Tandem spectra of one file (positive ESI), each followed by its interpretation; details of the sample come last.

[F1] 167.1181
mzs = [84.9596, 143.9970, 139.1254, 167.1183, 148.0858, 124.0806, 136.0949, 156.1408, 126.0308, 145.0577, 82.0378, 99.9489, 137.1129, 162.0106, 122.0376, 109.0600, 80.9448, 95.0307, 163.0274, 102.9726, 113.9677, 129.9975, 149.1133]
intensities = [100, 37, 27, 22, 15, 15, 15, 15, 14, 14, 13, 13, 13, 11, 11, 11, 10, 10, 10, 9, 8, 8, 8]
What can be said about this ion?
Best ion formula, uncertain: C9H15N2O+. This scan alone may not settle the call. Some main peaks are unassigned, so the spectrum may be mixed. Retention 11.0 min.

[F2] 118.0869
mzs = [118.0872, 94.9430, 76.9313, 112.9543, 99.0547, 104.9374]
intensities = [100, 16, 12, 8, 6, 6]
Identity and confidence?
Best ion formula, uncertain: C5H12NO2+. Retention 11.8 min.

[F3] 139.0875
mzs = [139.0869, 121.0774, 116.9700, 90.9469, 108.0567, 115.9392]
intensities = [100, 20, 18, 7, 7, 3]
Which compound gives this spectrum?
Best ion formula, uncertain: C7H11N2O+. This scan alone may not settle the call. Retention 11.5 min.

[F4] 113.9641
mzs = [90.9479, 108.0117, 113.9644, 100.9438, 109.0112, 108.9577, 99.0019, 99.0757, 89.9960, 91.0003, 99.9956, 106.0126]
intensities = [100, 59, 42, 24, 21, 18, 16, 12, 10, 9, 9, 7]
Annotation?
Likely inorganic or metal-containing ion. Confidence 0.80. Retention 11.6 min.

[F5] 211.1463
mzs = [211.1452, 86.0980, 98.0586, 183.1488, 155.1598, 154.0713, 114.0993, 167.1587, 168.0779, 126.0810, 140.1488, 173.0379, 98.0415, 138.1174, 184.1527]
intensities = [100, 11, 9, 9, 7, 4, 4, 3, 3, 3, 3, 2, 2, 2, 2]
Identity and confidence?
Ion formula C11H19N2O2+; adduct and structure open. This scan alone may not settle the call. Retention 11.9 min.

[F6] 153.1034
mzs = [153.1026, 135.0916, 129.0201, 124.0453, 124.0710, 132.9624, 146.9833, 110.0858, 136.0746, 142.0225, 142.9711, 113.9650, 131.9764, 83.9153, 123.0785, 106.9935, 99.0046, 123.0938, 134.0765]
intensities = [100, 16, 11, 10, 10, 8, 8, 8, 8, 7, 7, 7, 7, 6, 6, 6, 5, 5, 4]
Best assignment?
Best ion formula, uncertain: C8H13N2O+. This scan alone may not settle the call. Retention 11.1 min.

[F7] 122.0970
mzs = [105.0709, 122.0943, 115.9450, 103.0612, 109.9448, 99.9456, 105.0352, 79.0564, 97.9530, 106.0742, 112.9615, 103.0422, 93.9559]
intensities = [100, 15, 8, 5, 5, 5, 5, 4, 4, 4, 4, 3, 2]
label = ["C8H9+ loss of NH3", "", "", "", "", "", "", "", "", "", "", "", ""]
What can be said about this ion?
Ion formula C8H12N+; adduct and structure open. This scan alone may not settle the call. Confidence 0.97. Retention 11.5 min.

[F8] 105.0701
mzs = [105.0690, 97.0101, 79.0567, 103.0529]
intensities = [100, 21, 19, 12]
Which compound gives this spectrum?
Ion formula C8H9+; adduct and structure open. This scan alone may not settle the call. Retention 11.7 min.

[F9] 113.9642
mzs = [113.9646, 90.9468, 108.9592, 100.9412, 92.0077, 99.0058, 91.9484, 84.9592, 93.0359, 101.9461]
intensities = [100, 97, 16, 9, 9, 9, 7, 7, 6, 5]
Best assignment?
Likely inorganic or metal-containing ion. Confidence 0.80. Retention 11.2 min.

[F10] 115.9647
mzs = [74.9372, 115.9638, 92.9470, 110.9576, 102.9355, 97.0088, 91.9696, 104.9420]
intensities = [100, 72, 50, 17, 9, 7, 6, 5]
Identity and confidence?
Likely inorganic or metal-containing ion. Confidence 0.80. Retention 12.1 min.

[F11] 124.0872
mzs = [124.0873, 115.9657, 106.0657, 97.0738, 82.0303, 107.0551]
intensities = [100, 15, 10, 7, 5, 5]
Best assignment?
Best ion formula, uncertain: C6H10N3+. Retention 12.0 min.

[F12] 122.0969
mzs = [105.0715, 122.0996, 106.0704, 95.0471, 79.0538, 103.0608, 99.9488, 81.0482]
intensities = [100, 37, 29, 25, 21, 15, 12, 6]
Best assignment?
Ion formula C8H12N+; adduct and structure open. This scan alone may not settle the call. Retention 10.9 min.

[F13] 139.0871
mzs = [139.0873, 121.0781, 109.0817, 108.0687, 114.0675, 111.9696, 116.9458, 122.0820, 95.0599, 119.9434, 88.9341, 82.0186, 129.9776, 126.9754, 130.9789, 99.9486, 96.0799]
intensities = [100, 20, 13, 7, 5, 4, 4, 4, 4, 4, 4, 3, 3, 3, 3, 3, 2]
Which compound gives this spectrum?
Best ion formula, uncertain: C7H11N2O+. Retention 10.9 min.

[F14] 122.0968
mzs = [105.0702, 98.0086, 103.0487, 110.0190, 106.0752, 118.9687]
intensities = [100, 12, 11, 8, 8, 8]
label = ["C8H9+ loss of NH3", "", "", "", "", ""]
What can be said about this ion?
Ion formula C8H12N+; adduct and structure open. This scan alone may not settle the call. Confidence 0.98. Retention 12.2 min.

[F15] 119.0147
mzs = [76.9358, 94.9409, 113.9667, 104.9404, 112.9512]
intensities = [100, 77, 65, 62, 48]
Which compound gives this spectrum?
Likely inorganic or metal-containing ion. This scan alone may not settle the call. Confidence 0.78. Retention 11.6 min.

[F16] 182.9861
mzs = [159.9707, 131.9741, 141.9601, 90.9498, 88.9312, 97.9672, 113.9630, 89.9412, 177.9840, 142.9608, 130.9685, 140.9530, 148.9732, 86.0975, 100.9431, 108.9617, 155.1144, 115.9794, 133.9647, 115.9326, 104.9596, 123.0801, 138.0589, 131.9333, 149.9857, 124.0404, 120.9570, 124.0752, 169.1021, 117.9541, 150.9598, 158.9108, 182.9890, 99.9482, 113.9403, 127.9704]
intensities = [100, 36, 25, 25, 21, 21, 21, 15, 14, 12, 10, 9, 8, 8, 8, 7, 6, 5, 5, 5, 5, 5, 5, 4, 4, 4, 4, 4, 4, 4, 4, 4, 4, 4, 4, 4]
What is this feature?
Likely inorganic or metal-containing ion. Confidence 0.80. Retention 11.0 min.

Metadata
Species: Escherichia coli
Acquired on: maXis 4G
Study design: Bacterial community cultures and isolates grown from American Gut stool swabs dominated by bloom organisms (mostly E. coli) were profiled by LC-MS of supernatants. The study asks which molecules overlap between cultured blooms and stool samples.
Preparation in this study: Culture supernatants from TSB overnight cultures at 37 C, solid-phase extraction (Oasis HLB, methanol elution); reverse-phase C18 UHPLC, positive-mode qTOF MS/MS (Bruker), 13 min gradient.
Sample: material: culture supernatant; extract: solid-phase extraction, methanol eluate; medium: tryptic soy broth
Dataset: AMG Bloom Attack
MassIVE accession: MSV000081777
